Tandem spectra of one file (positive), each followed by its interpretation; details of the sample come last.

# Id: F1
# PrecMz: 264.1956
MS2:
1. 105.0451 (6)
2. 121.0647 (100) [C8H9O+]
3. 122.0510 (6)
4. 122.0694 (15)
5. 123.1173 (6) [C9H15+]
6. 127.1084 (5)
7. 138.0905 (43) [C8H12NO+]
8. 144.1416 (7)
9. 174.0702 (9)
10. 176.0746 (9)
11. 213.9788 (7)
12. 224.1223 (13)
13. 233.1310 (6)
14. 254.9006 (5)
15. 264.1959 (81) [precursor]
$$$$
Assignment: [M+H]+ of C16H25NO2, probably N-[2-(4-hydroxyphenyl)ethyl]octanamide, CCCCCCCC(=O)NCCc1ccc(O)cc1. Class: Phenols. This scan alone may not settle the call. (p = 0.73). RT 284 s.
Ranked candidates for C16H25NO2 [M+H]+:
N-[2-(4-hydroxyphenyl)ethyl]octanamide, CCCCCCCC(=O)NCCc1ccc(O)cc1 73%
other 27%

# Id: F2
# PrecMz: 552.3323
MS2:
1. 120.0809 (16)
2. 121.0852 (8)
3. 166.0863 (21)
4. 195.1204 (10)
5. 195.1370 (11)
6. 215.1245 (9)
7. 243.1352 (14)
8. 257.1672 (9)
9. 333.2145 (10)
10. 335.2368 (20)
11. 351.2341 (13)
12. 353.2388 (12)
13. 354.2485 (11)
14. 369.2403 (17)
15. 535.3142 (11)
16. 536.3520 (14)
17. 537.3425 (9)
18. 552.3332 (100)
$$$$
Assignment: Composition C33H46NO6+; not identified further. This scan alone may not settle the call. RT 286 s.

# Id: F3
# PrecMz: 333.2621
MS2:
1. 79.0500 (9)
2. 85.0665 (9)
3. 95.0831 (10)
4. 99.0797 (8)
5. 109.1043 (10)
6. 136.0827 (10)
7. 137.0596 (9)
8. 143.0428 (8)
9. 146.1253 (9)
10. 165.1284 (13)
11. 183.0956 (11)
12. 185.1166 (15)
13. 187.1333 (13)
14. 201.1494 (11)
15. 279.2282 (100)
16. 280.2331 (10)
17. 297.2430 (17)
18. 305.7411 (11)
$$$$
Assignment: No confident formula. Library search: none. RT 289 s.

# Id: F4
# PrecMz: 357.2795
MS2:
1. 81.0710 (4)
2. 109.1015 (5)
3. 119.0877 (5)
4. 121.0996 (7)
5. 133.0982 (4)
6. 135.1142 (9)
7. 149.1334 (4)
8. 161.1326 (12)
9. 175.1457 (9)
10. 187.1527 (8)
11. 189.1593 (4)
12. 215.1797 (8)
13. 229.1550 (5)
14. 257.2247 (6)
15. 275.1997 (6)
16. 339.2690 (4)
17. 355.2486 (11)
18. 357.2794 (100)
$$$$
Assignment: Tentative composition C24H37O2+. RT 291 s.

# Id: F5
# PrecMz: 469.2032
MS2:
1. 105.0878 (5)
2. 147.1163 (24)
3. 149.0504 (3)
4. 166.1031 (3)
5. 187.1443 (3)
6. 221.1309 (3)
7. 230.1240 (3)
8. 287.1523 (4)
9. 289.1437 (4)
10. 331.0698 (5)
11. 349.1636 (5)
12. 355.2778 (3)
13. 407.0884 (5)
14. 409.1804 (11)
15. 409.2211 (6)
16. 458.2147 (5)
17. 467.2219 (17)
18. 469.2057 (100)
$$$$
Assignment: Tentative composition C21H34NaO10+. This scan alone may not settle the call. RT 293 s.

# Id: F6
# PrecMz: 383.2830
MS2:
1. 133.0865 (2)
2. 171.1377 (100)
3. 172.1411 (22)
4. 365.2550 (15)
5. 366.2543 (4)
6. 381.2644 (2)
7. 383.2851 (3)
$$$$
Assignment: C18H40NO7+; most likely C18H36O7 as [M+NH4]+. No structure assigned. What was isolated is the M+1 isotope of that ion. (p = 0.73). RT 293 s.

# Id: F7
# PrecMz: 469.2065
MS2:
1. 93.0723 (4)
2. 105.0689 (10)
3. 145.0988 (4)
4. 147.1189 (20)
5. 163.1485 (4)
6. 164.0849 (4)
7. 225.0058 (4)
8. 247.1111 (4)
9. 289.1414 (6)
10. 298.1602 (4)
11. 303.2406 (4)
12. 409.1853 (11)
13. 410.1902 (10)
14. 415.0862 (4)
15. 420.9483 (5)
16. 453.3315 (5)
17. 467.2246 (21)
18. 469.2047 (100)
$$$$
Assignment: Losses from the precursor: C2H4O2 to 409.1853. Small ions: 163.1485 C12H19+. No confident formula. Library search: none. RT 294 s.

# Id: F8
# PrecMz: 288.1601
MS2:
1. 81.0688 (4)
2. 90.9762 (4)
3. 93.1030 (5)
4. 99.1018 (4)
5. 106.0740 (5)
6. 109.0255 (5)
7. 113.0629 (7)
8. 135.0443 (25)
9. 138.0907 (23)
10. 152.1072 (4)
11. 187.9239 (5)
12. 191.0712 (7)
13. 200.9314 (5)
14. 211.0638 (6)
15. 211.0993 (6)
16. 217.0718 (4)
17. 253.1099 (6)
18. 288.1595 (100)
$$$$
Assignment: [M+H]+ of C17H21NO3; probably Piperanine, O=C(C=CCCc1ccc2c(c1)OCO2)N1CCCCC1 or a near isomer. RT 294 s.

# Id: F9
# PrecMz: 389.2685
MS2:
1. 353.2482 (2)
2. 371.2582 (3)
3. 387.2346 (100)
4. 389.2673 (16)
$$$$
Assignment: Composition C24H37O4+; not identified further. This scan alone may not settle the call. Much of the strong signal is not assigned to this ion. RT 295 s.

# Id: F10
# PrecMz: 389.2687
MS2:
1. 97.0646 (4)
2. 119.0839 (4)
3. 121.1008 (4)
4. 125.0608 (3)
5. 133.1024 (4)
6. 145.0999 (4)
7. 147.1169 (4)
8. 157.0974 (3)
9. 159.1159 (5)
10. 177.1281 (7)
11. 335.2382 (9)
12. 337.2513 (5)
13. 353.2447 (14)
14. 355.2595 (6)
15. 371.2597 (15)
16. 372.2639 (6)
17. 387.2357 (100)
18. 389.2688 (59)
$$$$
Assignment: Composition C24H37O4+; not identified further. This scan alone may not settle the call. RT 296 s.

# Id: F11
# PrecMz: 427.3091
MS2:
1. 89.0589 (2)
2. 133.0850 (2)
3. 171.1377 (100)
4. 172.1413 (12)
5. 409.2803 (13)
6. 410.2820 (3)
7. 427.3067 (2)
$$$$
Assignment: Small ions: 171.1377 C10H19O2+. Ranked ion formulas (unconfirmed): C22H43N4O2S+ (score 0.09, explains 48%). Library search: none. RT 296 s.

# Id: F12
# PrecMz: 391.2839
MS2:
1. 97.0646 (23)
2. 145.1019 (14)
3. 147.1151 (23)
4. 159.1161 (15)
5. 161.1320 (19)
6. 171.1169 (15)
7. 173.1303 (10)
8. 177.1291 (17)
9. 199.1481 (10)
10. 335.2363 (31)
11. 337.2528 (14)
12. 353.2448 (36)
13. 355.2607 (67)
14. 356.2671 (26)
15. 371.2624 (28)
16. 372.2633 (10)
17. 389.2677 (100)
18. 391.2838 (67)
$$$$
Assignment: Composition C24H39O4+; not identified further. Possibly formed in the source. RT 297 s.

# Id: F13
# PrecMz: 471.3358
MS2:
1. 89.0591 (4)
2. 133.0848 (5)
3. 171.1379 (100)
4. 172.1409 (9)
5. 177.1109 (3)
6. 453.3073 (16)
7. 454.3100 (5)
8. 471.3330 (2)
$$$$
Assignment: Small ions: 171.1379 C10H19O2+. Ranked ion formulas (unconfirmed): C24H47N4O3S+ (score 0.21, explains 61%). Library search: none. RT 297 s.

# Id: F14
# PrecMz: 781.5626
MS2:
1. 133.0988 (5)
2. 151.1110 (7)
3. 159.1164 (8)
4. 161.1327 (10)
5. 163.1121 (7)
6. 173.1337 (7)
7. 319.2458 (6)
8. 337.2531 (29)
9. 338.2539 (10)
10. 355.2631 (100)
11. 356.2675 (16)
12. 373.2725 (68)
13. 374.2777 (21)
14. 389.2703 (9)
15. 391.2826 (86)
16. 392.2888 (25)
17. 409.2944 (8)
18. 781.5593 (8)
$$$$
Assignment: Composition C48H77O8+; not identified further. RT 298 s.

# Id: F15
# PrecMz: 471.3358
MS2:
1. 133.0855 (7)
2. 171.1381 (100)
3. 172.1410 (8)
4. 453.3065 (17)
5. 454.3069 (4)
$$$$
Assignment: Small ions: 171.1381 C10H19O2+. Ranked ion formulas (unconfirmed): C24H47N4O3S+ (score 0.29, explains 41%). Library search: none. RT 298 s.

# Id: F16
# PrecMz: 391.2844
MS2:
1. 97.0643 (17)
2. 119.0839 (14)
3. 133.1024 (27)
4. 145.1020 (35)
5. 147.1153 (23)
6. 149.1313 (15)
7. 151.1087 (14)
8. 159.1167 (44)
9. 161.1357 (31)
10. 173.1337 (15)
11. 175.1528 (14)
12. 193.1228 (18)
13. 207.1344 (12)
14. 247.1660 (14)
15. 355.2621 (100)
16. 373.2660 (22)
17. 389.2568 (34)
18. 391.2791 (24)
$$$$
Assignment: Composition C24H39O4+; not identified further. Possibly formed in the source. RT 299 s.

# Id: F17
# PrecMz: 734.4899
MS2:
1. 89.0597 (6) [C4H9O2+ (piece *CCOCCO)]
2. 133.0851 (11) [C6H13O3+ (piece *CCOCCOCCO)]
3. 171.1376 (100) [C10H19O2+ (piece *CCOC(=O)CCCCCCC)]
4. 172.1415 (11)
5. 177.1117 (3)
6. 215.1641 (2)
7. 343.1313 (3)
8. 595.3332 (2)
9. 717.4622 (8) [C34H69O15+ (loss of NH3)]
10. 718.4713 (4)
11. 734.4879 (67) [precursor]
$$$$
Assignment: [M+NH4]+ of C34H68O15, probably CCCCCCCC(=O)OCCOCCOCCOCCOCCOCCOCCOCCOCCOCCOCCOCCOCCO. (p = 0.74). RT 303 s.
Ranked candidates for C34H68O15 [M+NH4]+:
CCCCCCCC(=O)OCCOCCOCCOCCOCCOCCOCCOCCOCCOCCOCCOCCOCCO 74%
CCCCC(CC)C(=O)OCCOCCOCCOCCOCCOCCOCCOCCOCCOCCOCCOCCOCCO 4%
other 22%

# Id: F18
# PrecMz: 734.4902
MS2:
1. 89.0592 (6) [C4H9O2+ (piece *CCOCCO)]
2. 133.0872 (8)
3. 171.1380 (100) [C10H19O2+ (piece *CCOC(=O)CCCCCCC)]
4. 172.1407 (8)
5. 177.1120 (4)
6. 215.1619 (3)
7. 343.1314 (2)
8. 717.4667 (6)
9. 734.4893 (54) [precursor]
$$$$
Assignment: [M+NH4]+ of C34H68O15, probably CCCCCCCC(=O)OCCOCCOCCOCCOCCOCCOCCOCCOCCOCCOCCOCCOCCO. (p = 0.74). RT 303 s.
Ranked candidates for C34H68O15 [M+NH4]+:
CCCCCCCC(=O)OCCOCCOCCOCCOCCOCCOCCOCCOCCOCCOCCOCCOCCO 74%
CCCCC(CC)C(=O)OCCOCCOCCOCCOCCOCCOCCOCCOCCOCCOCCOCCOCCO 4%
other 22%

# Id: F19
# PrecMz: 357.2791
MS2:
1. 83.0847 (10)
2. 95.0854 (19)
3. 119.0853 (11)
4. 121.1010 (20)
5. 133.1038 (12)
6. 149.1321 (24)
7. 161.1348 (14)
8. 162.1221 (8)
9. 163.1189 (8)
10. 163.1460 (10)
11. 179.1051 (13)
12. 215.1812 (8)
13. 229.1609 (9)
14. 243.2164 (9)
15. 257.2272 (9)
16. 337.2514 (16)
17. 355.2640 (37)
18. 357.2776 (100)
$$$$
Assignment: Tentative composition C24H37O2+. RT 304 s.

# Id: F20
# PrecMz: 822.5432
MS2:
1. 89.0587 (9)
2. 127.1134 (3)
3. 133.0862 (10) [C6H13O3+]
4. 166.0928 (2)
5. 171.1376 (100) [C10H19O2+]
6. 172.1396 (9)
7. 177.1134 (3)
8. 215.1672 (7)
9. 221.1380 (4)
10. 395.2256 (3)
11. 429.1141 (8)
12. 429.2384 (3)
13. 430.1143 (2)
14. 431.2494 (3)
15. 520.7609 (3)
16. 777.1596 (3)
17. 805.5603 (3)
18. 822.5461 (63) [precursor]
$$$$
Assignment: Tentatively CCCCCCCC(=O)OCCOCCOCCOCCOCCOCCOCCOCCOCCOCCOCCOCCOCCOCCOCCO (C38H76O17, [M+NH4]+). (p = 0.70). RT 305 s.
Ranked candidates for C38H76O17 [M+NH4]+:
CCCCCCCC(=O)OCCOCCOCCOCCOCCOCCOCCOCCOCCOCCOCCOCCOCCOCCOCCO 70%
CCCCC(CC)C(=O)OCCOCCOCCOCCOCCOCCOCCOCCOCCOCCOCCOCCOCCOCCOCCO 4%
other 26%

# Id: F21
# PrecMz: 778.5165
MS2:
1. 89.0605 (6) [C4H9O2+]
2. 91.0599 (2)
3. 133.0841 (16)
4. 171.1375 (93) [C10H19O2+]
5. 172.1403 (7)
6. 177.1057 (5)
7. 215.1269 (3)
8. 283.1771 (4)
9. 355.2653 (8)
10. 356.2513 (3)
11. 391.2865 (7)
12. 392.2743 (2)
13. 721.3060 (3)
14. 745.4115 (3)
15. 761.4896 (8) [C36H73O16+ (loss of NH3)]
16. 762.4645 (3)
17. 762.5032 (6)
18. 778.5158 (100) [precursor]
$$$$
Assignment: Tentative composition C36H76NO16+. Another ion of the same compound would help confirm this. (p = 0.83). RT 305 s.

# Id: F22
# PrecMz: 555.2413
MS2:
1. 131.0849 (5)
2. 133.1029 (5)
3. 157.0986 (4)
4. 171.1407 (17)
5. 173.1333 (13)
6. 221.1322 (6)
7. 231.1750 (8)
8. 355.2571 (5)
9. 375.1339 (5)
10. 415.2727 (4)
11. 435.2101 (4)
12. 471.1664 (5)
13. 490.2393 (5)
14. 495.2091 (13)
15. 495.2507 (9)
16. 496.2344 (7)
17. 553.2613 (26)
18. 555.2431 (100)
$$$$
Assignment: Tentative composition C25H40NaO12+. This scan alone may not settle the call. RT 306 s.

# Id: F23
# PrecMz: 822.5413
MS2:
1. 127.1163 (9)
2. 133.0849 (33)
3. 171.1033 (16) [C12H13N+•]
4. 171.1379 (91) [C10H19O2+]
5. 172.1421 (33)
6. 177.1105 (13)
7. 209.1886 (12)
8. 211.1491 (9) [C16H19+]
9. 247.9291 (8)
10. 290.2421 (10)
11. 323.2565 (10)
12. 392.2936 (8)
13. 400.9570 (8)
14. 407.1104 (8)
15. 764.2930 (9)
16. 805.5139 (10) [C38H77O17+ (loss of NH3)]
17. 806.5150 (9)
18. 822.5411 (100) [precursor]
$$$$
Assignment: Tentatively CCCCCCCC(=O)OCCOCCOCCOCCOCCOCCOCCOCCOCCOCCOCCOCCOCCOCCOCCO (C38H76O17, [M+NH4]+). This scan alone may not settle the call. (p = 0.69). RT 306 s.
Ranked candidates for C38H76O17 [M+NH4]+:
CCCCCCCC(=O)OCCOCCOCCOCCOCCOCCOCCOCCOCCOCCOCCOCCOCCOCCOCCO 69%
CCCCC(CC)C(=O)OCCOCCOCCOCCOCCOCCOCCOCCOCCOCCOCCOCCOCCOCCOCCO 3%
other 28%

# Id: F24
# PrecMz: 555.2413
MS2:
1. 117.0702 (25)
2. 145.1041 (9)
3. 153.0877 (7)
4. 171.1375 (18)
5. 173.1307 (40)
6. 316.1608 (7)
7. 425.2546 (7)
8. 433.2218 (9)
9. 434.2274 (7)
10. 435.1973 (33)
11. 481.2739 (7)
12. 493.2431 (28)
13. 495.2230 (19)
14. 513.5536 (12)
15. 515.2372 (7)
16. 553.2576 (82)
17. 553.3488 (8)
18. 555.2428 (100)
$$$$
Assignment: Tentative composition C25H40NaO12+. This scan alone may not settle the call. RT 308 s.

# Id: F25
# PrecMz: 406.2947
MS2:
1. 81.0707 (7) [C6H9+]
2. 101.0603 (7) [C5H9O2+]
3. 135.1177 (10) [C10H15+]
4. 147.1167 (15) [C11H15+]
5. 149.1325 (11) [C11H17+]
6. 209.1540 (6) [C13H21O2+]
7. 217.1569 (5)
8. 228.1719 (7)
9. 329.1943 (25)
10. 329.2439 (5)
11. 334.2549 (15)
12. 352.2633 (48) [C24H34NO+ (loss of 3 H2O)]
13. 353.2587 (7)
14. 370.2736 (53) [C24H36NO2+ (loss of 2 H2O)]
15. 371.2788 (9)
16. 388.2833 (33)
17. 389.2911 (18)
18. 406.2955 (100) [precursor]
$$$$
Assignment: C24H40NO4+; most likely C24H39NO4 as [M+H]+. No structure assigned. (p = 0.80). RT 308 s.
Ranked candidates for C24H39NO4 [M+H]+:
CC(CCC(=O)O)C1CCC2C3C(=NO)CC4CC(O)CCC4(C)C3CCC12C 34%
CC(CCC(=O)O)C1CCC2C3CCC4CC(O)CCC4(C)C3CC(=O)NC12C 16%
CC(CCC(=O)O)C1CCC2C3NC(=O)CC4CC(O)CCC4(C)C3CCC12C 12%
CC(CCC(=O)O)C1CCC2C3C(O)CC4CC(N)CCC4(C)C3CC(=O)C12C 4%
CC(CCNC(=O)O)C1CCC2C3C(=O)CC4CC(O)CCC4(C)C3CCC12C 4%
other 30%

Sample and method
Organism: Homo sapiens
Acquired on: maXis impact HD
Run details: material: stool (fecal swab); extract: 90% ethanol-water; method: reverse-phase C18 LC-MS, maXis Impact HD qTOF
Dataset: American Gut Phase 1 - Metabolomics
